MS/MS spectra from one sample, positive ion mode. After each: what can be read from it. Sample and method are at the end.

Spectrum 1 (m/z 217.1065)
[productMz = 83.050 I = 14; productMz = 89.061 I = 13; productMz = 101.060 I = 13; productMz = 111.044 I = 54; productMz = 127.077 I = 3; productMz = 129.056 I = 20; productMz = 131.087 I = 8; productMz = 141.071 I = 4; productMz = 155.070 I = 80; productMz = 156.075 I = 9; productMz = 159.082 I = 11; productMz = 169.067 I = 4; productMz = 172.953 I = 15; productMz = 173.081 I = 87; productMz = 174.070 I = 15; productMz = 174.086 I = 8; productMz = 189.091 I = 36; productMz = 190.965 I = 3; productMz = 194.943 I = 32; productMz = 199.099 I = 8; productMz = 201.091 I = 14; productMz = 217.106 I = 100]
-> Candidate ion formulas, none certain: C10H17O5+ (score 0.67, explains 39%). The first would be C10H16O5 as [M+H]+. If C10H17O5+: main product ions: 173.081 C8H13O4+, 155.070 C8H11O3+, 111.044 C6H7O2+, 101.060 C5H9O2+, 83.050 C5H7O+. Retention 144 s.

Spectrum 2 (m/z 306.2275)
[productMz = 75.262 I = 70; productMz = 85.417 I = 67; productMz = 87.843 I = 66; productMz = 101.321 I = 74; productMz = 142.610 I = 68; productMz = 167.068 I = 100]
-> Ion formula probably C15H32NO5+. Another ion of the same compound would help confirm this. Some main peaks are unassigned, so the spectrum may be mixed. Retention 148 s.

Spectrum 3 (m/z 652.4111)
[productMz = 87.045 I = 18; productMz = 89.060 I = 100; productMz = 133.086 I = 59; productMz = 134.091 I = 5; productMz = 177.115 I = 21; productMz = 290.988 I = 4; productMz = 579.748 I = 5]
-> Ion formula probably C28H62NO15+. Class: Organooxygen compounds. Retention 154 s.
Assigned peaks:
- 87.045 C4H7O2+
- 89.060 C4H9O2+
- 133.086 C6H13O3+
- 177.115 C11H15NO+•

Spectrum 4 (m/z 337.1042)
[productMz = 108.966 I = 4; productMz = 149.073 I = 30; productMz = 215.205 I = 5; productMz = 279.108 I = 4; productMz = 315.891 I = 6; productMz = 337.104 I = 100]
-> Candidate ion formulas, none certain: C13H22O8P+ (score 0.15, explains 52%). Retention 158 s.

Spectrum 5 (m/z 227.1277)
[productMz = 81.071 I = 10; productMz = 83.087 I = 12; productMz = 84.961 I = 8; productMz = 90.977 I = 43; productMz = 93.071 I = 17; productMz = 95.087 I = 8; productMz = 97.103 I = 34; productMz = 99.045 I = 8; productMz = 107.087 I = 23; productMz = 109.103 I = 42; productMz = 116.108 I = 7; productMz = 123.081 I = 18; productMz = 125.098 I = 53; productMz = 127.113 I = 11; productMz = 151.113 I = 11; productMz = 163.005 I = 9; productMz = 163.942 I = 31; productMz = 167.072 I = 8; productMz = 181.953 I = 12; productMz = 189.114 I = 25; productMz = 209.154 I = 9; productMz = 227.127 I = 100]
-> Ion formula C12H19O4+; adduct and structure open. A better scan would help confirm this. Retention 161 s.

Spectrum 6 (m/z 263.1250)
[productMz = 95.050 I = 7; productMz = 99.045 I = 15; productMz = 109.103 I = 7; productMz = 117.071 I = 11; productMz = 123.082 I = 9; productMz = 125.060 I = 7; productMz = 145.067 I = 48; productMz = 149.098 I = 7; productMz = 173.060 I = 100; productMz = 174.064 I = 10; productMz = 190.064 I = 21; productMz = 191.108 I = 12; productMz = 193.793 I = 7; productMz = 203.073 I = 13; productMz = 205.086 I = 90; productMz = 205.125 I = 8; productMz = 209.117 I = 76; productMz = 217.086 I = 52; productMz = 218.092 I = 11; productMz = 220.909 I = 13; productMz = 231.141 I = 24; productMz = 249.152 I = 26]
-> By mass alone: 125.060 C7H9O2+. Retention 165 s.

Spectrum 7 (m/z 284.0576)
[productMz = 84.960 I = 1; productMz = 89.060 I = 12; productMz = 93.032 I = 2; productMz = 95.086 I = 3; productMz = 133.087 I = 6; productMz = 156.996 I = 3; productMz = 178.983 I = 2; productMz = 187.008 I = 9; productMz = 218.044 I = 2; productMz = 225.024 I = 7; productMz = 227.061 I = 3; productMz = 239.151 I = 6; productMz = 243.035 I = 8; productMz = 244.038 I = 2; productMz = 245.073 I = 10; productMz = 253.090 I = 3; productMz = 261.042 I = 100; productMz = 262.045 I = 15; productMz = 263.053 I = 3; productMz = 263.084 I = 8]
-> By mass alone: 133.087 C6H13O3+, 89.060 C4H9O2+. Retention 168 s.

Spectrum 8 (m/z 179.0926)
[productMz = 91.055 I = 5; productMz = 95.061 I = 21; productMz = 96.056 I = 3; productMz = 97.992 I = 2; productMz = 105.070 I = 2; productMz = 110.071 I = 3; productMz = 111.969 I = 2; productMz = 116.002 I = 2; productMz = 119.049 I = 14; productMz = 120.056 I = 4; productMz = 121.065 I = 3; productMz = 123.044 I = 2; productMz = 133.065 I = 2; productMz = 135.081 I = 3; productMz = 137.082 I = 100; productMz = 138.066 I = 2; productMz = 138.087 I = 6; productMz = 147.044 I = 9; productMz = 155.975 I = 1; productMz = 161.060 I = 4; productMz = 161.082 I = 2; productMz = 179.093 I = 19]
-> Ion formula probably C8H11N4O+. Retention 186 s.
Assigned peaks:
- 95.061 C5H7N2+ (loss of C3H4N2O)
- 120.056 C6H6N3+ (loss of C2H5NO)
- 137.082 C6H9N4+ (loss of C2H2O)
- 179.093 C8H11N4O+ (precursor)

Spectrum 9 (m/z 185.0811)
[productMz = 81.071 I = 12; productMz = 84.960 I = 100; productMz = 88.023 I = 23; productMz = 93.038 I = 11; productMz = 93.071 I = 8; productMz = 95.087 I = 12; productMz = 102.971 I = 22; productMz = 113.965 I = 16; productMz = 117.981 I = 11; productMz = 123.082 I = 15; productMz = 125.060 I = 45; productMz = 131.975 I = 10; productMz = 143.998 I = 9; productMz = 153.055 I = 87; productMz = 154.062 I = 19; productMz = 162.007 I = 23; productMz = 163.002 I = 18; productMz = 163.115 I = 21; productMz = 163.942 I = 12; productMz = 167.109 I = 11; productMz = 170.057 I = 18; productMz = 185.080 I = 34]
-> Ion C9H13O4+, likely [M+H]+ of C9H12O4; structure open. Some main peaks are unassigned, so the spectrum may be mixed. Retention 194 s.

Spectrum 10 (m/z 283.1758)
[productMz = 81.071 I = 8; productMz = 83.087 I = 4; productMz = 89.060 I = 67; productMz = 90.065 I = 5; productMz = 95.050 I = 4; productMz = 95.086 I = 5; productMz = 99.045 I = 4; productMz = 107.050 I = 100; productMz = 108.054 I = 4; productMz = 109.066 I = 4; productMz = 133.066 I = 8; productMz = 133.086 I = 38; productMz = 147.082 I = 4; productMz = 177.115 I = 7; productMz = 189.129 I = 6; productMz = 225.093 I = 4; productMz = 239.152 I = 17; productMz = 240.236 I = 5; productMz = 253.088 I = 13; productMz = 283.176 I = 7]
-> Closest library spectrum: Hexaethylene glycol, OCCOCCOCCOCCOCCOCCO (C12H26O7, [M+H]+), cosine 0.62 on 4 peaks; too weak to name it. Candidate ion formulas, none certain: C12H27O7+ (score 0.33, explains 45%); C13H23N4O3+ (score 0.24, explains 59%). By mass alone: 89.060 C4H9O2+. Commonly read as 89.060 (polyethylene glycol unit), though other structures fit. Retention 196 s.

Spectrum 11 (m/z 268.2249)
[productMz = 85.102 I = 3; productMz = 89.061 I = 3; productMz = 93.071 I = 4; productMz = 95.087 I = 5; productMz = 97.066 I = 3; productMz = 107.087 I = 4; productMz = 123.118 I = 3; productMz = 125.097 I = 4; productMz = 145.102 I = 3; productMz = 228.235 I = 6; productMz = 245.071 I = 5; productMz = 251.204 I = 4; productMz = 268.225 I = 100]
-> Ion formula probably C14H31NNaO2+. Another ion of the same compound would help confirm this. Retention 222 s.

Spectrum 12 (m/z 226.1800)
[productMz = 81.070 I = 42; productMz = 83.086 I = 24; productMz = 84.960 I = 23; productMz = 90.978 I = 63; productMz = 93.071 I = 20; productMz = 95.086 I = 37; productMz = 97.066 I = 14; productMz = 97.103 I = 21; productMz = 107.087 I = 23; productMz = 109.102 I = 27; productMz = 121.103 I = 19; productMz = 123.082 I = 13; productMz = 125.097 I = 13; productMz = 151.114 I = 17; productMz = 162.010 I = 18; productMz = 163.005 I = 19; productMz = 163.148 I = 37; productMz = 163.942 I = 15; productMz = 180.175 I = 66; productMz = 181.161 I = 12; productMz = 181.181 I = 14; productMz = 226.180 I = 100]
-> Ion formula probably C13H24NO2+. A better scan would help confirm this. Retention 224 s.

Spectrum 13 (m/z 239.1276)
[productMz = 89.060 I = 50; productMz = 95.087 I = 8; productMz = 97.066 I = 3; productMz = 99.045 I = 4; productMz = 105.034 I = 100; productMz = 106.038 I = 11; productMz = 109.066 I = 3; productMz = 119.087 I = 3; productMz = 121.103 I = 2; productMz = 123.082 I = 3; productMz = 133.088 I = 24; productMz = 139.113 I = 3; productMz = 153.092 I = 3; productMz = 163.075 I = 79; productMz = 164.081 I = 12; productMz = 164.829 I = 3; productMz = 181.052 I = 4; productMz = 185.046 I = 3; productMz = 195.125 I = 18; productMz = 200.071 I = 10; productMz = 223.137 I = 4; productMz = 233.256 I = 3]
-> Ion C13H19O4+, likely [M+H]+ of C13H18O4; structure open. Class: Benzene and substituted derivatives. A better scan would help confirm this. Retention 224 s.
Assigned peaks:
- 89.060 C4H9O2+
- 99.045 C5H7O2+
- 105.034 C7H5O+
- 163.075 C10H11O2+ (loss of C3H8O2)

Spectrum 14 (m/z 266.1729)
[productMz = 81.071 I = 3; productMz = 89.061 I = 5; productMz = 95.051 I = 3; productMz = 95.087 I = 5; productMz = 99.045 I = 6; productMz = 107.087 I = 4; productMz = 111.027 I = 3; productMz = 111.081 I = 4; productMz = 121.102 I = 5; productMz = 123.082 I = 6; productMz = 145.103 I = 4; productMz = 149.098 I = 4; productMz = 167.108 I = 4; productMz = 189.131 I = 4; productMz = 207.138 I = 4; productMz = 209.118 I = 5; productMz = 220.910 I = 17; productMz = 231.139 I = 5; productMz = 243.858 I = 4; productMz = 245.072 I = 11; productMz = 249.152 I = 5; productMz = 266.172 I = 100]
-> Ion formula probably C13H25NNaO3+. Another ion of the same compound would help confirm this. Retention 225 s.

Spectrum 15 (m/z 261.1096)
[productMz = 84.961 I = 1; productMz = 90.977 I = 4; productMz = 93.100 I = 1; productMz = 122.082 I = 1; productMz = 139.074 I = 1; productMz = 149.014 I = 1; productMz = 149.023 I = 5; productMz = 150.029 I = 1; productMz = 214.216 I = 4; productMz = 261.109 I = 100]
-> Ion formula probably C13H18NaO4+. A better scan would help confirm this. Retention 228 s.

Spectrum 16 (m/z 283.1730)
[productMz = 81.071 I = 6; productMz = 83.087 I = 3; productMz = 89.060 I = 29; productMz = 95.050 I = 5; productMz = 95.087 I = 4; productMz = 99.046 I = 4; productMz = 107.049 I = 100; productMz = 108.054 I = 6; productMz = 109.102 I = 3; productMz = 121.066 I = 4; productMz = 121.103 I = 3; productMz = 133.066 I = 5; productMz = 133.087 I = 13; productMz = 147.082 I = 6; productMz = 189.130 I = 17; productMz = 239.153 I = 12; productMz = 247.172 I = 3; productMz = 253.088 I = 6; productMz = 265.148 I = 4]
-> By mass alone: 107.049 C7H7O+, 89.060 C4H9O2+. Commonly read as 89.060 (polyethylene glycol unit), though other structures fit. Retention 245 s.

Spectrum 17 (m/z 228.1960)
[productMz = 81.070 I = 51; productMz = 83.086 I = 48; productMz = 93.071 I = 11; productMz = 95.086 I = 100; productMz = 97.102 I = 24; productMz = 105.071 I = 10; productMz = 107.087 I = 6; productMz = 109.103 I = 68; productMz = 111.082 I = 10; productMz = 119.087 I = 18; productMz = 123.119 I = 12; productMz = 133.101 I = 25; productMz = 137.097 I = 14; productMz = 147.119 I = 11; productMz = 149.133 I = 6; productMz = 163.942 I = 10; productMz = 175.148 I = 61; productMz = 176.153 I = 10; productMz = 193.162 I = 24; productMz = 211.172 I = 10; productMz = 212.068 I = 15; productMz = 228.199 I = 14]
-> Ion formula C13H26NO2+; adduct and structure open. A better scan would help confirm this. Retention 249 s.
Assigned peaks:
- 81.070 C6H9+
- 83.086 C6H11+
- 95.086 C7H11+
- 97.102 C7H13+
- 111.082 C7H11O+
- 133.101 C10H13+ (loss of C3H13NO2)
- 149.133 C11H17+ (loss of C2H9NO2)
- 175.148 C13H19+ (loss of 2 H2O + NH3)

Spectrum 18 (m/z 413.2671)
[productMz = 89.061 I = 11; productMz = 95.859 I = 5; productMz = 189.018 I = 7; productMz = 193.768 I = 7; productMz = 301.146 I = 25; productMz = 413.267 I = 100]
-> Ion formula probably C24H38NaO4+. Retention 274 s.

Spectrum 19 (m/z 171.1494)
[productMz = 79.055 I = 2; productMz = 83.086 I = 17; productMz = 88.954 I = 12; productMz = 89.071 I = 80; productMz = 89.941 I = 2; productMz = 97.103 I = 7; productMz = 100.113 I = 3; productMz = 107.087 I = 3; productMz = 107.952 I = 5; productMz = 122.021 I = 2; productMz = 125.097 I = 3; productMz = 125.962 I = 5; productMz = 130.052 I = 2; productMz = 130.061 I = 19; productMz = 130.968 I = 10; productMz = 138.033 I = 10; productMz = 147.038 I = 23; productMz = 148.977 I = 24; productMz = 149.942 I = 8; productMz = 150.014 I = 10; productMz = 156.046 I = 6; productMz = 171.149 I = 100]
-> Ion C9H19N2O+, likely [M+H]+ of C9H18N2O; structure open. Retention 289 s.

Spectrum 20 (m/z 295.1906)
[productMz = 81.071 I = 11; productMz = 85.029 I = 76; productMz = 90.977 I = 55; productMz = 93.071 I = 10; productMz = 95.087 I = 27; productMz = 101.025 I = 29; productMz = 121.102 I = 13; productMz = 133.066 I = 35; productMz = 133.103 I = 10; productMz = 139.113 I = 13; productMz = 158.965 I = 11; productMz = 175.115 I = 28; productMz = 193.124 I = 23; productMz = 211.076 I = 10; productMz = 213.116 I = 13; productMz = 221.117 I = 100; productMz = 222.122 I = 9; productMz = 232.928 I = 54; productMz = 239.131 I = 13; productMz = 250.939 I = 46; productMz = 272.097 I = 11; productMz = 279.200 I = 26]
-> Ion formula C17H27O4+; adduct and structure open. Some main peaks are unassigned, so the spectrum may be mixed. Retention 291 s.

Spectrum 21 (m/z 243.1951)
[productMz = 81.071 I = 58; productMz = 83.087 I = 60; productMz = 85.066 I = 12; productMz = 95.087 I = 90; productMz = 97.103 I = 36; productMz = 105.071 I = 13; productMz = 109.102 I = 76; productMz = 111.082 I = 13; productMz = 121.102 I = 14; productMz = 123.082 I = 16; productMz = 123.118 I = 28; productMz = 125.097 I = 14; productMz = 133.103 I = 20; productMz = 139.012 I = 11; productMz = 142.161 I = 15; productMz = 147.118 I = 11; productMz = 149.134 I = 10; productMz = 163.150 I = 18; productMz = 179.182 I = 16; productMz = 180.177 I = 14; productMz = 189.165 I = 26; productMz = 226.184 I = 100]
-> Ion C14H27O3+, likely [M+H]+ of C14H26O3; structure open. Retention 293 s.

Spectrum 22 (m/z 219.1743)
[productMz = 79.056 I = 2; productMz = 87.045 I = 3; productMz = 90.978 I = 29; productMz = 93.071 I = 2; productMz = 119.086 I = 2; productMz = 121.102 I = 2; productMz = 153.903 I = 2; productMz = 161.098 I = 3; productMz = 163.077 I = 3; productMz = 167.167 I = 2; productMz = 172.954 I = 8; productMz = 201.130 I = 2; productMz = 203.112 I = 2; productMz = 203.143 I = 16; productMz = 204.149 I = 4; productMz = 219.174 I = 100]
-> Ion formula probably C15H23O+. Retention 296 s.

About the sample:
Source given for the study: environmental samples
Mass spectrometer: Q Exactive
Preparation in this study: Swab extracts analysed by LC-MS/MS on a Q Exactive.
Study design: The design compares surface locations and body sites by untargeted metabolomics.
This injection: material: car surface swab
Project: MS Human habitat Group 3
